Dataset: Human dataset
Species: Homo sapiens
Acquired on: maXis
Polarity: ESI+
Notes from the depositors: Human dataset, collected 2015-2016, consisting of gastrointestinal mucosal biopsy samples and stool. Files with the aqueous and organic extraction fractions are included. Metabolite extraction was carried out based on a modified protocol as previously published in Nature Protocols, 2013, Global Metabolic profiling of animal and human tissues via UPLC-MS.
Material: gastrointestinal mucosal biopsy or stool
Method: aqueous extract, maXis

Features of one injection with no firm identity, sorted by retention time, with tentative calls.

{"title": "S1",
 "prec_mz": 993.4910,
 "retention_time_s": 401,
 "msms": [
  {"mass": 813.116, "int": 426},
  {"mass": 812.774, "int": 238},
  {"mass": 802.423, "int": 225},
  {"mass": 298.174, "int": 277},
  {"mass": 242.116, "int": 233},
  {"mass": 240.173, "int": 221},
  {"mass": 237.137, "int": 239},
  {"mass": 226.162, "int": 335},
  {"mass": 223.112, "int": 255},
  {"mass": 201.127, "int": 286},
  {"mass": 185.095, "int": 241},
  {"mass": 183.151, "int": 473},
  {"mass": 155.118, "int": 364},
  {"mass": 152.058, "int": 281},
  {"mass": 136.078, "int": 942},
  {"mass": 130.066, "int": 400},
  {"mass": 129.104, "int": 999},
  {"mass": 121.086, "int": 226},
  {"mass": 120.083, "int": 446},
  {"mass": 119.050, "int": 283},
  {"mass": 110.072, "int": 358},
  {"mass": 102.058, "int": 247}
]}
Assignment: Fragments with one fitting formula: 130.066 C9H8N+, 121.086 C5H13O3+.

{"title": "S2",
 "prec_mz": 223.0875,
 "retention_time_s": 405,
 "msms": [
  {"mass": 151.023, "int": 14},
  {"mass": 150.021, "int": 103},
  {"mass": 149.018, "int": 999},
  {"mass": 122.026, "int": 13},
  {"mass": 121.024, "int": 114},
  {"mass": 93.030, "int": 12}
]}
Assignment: Tentative formulas, best first: C11H15N2OS+ 0.19.

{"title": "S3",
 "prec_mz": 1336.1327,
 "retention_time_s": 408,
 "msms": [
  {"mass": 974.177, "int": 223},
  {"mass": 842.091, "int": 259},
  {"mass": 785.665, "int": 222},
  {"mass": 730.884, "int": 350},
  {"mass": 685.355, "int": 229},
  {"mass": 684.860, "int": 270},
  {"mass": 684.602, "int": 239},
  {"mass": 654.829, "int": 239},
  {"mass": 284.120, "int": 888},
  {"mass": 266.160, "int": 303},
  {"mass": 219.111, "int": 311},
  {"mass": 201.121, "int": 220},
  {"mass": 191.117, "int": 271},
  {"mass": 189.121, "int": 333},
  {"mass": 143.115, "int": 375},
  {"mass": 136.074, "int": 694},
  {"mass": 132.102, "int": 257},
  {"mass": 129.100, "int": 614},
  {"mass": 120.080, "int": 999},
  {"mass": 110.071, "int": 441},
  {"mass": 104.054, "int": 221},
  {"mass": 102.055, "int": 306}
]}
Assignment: Fragments with one fitting formula: 102.055 C4H8NO2+.
